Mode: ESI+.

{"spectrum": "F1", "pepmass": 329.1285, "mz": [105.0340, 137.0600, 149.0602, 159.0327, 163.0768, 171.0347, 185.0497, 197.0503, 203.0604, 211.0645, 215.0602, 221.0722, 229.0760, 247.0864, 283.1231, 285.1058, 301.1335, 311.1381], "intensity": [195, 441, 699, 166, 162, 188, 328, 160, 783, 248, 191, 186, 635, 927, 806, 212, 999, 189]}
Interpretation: Likely metal adduct ion. This scan alone may not settle the call. Retention 3.4 min.

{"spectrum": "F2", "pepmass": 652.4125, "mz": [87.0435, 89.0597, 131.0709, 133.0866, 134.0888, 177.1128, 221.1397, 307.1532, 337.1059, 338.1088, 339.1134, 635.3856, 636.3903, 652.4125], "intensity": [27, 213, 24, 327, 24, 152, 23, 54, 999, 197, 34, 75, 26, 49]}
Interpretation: Composition C28H62NO15+; not identified further. Retention 3.5 min.

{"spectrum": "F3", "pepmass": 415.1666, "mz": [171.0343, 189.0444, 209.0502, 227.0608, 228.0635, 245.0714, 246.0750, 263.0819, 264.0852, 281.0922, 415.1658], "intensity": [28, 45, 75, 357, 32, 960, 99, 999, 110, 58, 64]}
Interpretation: Ranked ion formulas (unconfirmed): C22H27N2O4S+ (score 0.09, explains 98%). Retention 3.5 min.

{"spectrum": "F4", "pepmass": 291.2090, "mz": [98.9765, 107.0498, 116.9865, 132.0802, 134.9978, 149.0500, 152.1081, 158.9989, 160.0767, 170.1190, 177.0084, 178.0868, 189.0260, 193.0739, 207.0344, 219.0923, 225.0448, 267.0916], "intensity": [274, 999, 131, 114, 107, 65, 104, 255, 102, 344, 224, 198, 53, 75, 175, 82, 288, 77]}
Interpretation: Tentative composition C17H27N2O2+. This scan alone may not settle the call. Retention 3.6 min.
Peaks: 107.0498 C7H7O+ loss of C10H20N2O; 132.0802 C9H10N+ loss of C8H17NO2; 152.1081 C9H14NO+ loss of C8H13NO; 160.0767 C10H10NO+ loss of C7H17NO; 170.1190 C9H16NO2+ loss of C8H11N; 178.0868 C10H12NO2+ loss of C7H15N

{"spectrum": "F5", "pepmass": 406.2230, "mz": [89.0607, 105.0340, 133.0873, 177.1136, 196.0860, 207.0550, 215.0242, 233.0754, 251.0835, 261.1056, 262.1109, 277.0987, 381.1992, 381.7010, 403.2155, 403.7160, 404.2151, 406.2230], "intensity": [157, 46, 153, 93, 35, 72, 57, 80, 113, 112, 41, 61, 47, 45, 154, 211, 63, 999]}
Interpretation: Tentative composition C22H32NO6+. This ion alone may not settle the call. Retention 3.6 min.

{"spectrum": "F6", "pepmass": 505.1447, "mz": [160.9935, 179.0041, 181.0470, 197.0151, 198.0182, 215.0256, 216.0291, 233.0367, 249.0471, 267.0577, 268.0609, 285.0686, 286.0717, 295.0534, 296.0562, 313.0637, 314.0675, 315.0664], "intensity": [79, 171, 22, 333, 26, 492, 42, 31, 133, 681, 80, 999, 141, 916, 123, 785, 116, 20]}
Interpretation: Probably not a sample metabolite as such: iron adduct ion, FeC17H34N2O10Na+. Retention 3.7 min.

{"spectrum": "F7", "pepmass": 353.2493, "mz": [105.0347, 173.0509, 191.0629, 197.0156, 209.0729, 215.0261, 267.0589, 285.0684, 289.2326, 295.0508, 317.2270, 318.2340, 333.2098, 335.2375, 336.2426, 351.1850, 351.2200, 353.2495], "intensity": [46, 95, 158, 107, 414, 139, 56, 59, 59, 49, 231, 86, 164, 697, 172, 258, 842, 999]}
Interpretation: Tentative composition C24H33O2+. This spectrum alone may not be enough to confirm it. Retention 3.8 min.

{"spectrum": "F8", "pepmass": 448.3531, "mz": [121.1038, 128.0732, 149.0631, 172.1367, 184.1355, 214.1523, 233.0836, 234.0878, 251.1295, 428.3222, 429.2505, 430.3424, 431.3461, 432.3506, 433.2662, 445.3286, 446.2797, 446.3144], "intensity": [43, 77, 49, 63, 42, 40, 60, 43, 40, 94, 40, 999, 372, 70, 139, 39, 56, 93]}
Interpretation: Tentative composition C26H46N3O3+. Retention 4.0 min.
Peaks: 184.1355 C10H18NO2+; 430.3424 C26H44N3O2+ loss of H2O

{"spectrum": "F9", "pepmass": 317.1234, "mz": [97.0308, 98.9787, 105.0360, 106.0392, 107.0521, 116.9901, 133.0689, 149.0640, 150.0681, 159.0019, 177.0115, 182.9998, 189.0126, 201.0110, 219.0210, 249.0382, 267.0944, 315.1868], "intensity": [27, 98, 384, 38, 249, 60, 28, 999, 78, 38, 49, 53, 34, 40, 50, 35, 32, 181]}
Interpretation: Tentative composition C14H21O8+. This spectrum alone may not be enough to confirm it. Much of the strong signal is not assigned to this ion. Retention 4.1 min.

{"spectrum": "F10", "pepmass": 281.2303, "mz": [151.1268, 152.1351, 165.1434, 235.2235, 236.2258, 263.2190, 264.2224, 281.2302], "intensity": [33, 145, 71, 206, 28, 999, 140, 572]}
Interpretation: Mass differences fit H2O to 263.2190, CH2O2 to 235.2235. Retention 4.1 min.

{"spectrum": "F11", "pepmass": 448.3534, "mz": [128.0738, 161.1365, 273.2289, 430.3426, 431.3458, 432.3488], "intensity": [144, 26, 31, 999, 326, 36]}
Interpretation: Tentative composition C26H46N3O3+. This scan alone may not settle the call. Retention 4.1 min.
Peaks: 430.3426 C26H44N3O2+ loss of H2O

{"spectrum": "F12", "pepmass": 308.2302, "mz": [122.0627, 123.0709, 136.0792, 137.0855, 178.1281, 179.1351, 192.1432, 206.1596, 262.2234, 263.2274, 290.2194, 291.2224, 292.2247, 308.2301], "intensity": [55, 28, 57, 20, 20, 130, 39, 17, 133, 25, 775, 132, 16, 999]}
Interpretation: Mass differences fit H2O to 290.2194, CH2O2 to 262.2234. Retention 4.2 min.

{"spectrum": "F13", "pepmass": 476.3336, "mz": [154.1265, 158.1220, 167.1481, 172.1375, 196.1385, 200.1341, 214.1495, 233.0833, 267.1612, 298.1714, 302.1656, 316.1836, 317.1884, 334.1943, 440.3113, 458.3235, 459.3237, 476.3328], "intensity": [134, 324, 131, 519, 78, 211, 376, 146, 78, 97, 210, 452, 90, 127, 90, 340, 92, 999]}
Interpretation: Mass differences fit H2O to 458.3235, 2 H2O to 440.3113. Ranked ion formulas (unconfirmed): C28H47NO3P+ (score 0.82, explains 88%). Top candidate: [M+H]+ of C28H46NO3P. Retention 4.2 min.

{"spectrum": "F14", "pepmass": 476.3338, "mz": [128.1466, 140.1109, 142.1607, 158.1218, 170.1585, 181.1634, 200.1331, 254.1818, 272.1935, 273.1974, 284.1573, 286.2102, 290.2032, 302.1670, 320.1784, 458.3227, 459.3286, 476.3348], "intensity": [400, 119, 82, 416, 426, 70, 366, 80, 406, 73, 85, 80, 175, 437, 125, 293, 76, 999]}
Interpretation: Mass differences fit H2O to 458.3227. Fragments with one fitting formula: 142.1607 C9H20N+. Retention 4.3 min.

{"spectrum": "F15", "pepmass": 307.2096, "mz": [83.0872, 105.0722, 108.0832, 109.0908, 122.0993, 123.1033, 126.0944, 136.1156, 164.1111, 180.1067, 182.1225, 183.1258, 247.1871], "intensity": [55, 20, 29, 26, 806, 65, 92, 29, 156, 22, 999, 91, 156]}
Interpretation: Mass differences fit C2H4O2 to 247.1871. Fragments with one fitting formula: 83.0872 C6H11+. Retention 4.3 min.

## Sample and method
Species: Homo sapiens
Mass spectrometer: impact
Method: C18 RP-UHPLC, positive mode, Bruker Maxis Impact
Material: Urine
Project: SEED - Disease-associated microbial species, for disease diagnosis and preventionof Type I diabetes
